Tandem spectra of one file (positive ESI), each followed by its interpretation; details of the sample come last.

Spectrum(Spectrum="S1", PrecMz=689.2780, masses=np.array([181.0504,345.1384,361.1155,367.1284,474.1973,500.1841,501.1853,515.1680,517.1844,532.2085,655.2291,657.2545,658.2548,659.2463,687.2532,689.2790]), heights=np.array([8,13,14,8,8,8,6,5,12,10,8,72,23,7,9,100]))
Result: Likely formula C34H42N4O10 ([M+Na]+, ion C34H42N4NaO10+). Likely class: Tetrapyrroles and derivatives. Another ion of the same compound would help confirm this. It comes off at 246 s.
Peak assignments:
  367.1284 = C18H20N2NaO5+
  501.1853 = C23H30N2NaO9+
  657.2545 = C33H38N4NaO9+
  659.2463 = C33H38N3NaO10+•
  689.2790 = C34H42N4NaO10+ (precursor)

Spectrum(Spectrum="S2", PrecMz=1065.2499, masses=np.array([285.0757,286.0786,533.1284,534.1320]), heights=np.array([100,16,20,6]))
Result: Tentatively Biochanin A 7-(6-malonylglucoside), COc1ccc(-c2coc3cc(OC4OC(COC(=O)CC(=O)O)C(O)C(O)C4O)cc(O)c3c2=O)cc1 or a related isomer (C25H24O13, [2M+H]+). Another ion of the same compound would help confirm this. It comes off at 239 s.
Peak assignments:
  285.0757 = C16H13O5+

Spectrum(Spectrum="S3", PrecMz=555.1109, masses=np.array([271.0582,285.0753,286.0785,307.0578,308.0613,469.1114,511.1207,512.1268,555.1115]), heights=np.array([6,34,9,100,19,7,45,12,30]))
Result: Likely Biochanin A 7-(6-malonylglucoside), COc1ccc(-c2coc3cc(OC4OC(COC(=O)CC(=O)O)C(O)C(O)C4O)cc(O)c3c2=O)cc1 or a close isomer (C25H24O13, [M+Na]+). It comes off at 239 s.
Ranked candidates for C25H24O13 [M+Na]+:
  Biochanin A 7-(6-malonylglucoside), COc1ccc(-c2coc3cc(OC4OC(COC(=O)CC(=O)O)C(O)C(O)C4O)cc(O)c3c2=O)cc1 0.07
  COc1ccc(-c2cc(=O)c3c(O)cc(OC4OC(COC(=O)CC(=O)O)C(O)C(O)C4O)cc3o2)cc1 0.06
  other 0.87
Peak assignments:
  271.0582 = C13H12NaO5+
  307.0578 = C16H12NaO5+
  469.1114 = C22H22NaO10+
  511.1207 = C24H24NaO11+
  555.1115 = C25H24NaO13+ (precursor)

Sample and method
Source given for the study: food metagenome
Acquired on: maXis
Preparation in this study: Ethanol extraction of food samples; C18 reversed-phase UHPLC on a Bruker maXis Impact, positive-mode LC-MS/MS.
Material: soybeans, organic
Food group: Soybeans_cooked_fat_not_added_in_cooking
Method: 10 ul injection
Extract: ethanol
Title: GFOP - Food - Plate15 grain
MassIVE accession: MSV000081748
